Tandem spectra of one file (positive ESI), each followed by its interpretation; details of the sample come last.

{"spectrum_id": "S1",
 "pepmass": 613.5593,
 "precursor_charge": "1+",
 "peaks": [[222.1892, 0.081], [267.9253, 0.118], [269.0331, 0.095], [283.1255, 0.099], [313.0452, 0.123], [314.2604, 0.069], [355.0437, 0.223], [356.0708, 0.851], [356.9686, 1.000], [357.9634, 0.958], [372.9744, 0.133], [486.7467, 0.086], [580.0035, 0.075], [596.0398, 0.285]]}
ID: Ion formula probably C37H74NO5+. The selected precursor is its M+1 isotope peak. RT = 1.5 min

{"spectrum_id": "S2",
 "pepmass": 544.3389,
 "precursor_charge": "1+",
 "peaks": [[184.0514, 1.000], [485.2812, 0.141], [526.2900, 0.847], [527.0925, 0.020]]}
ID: Ion formula probably C28H51NO7P+. RT = 4.0 min

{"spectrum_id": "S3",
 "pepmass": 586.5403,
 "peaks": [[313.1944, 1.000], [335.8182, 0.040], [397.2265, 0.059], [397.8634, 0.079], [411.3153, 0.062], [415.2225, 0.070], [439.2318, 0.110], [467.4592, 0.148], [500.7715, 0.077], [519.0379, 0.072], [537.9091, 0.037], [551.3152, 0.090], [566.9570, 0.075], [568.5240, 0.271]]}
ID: Ion formula probably C35H72NO5+. RT = 1.9 min

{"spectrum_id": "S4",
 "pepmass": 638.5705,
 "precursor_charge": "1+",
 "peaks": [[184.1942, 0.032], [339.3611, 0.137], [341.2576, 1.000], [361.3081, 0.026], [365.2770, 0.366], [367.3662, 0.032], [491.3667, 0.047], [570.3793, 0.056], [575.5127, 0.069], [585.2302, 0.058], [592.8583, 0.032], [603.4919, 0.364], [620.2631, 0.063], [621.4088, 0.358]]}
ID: Ion formula probably C39H76NO5+. This scan alone may not settle the call. RT = 3.9 min.
Fragment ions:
- 339.3611 C23H47O+

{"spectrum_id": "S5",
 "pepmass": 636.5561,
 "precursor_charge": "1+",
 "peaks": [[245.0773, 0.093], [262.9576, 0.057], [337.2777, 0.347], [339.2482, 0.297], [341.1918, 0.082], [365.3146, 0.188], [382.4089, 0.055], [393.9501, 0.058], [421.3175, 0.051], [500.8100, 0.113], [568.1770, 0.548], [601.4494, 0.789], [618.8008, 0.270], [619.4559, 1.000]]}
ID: Ion formula probably C39H74NO5+. This scan alone may not settle the call. Much of the strong signal is not assigned to this ion. RT = 3.7 min

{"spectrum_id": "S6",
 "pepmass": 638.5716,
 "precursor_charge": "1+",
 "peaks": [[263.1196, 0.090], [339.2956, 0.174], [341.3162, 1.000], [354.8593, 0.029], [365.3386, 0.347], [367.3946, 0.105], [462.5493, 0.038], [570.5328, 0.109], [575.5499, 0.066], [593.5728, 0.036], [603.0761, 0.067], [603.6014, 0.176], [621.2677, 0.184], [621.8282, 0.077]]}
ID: Ion formula probably C39H76NO5+. Much of the strong signal is not assigned to this ion. RT = 2.8 min

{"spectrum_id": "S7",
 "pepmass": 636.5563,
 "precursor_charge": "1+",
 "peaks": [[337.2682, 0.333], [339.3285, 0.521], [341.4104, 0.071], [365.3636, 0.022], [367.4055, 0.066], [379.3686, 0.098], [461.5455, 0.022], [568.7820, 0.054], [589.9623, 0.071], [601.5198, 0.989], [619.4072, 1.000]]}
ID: Ion formula probably C39H74NO5+. RT = 2.6 min.
Fragment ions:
- 601.5198 C39H69O4+ loss of H2O + NH3
- 339.3285 C22H43O2+

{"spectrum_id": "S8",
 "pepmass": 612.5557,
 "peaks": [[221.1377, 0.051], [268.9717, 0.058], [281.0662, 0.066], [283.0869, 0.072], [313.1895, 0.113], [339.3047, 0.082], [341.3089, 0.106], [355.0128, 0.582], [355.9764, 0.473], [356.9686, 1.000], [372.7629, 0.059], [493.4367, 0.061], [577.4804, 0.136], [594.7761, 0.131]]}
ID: Ion formula probably C37H74NO5+. Much of the strong signal is not assigned to this ion. RT = 2.6 min

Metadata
Source: Mus musculus
MS platform: LTQ-FT Thermo Scientific
Method: TG positive mode LC-MS, LTQ ion trap
Material: hepatocyte lipid droplets
Treatment: fed high-fat diet
Genotype: wild type
Project: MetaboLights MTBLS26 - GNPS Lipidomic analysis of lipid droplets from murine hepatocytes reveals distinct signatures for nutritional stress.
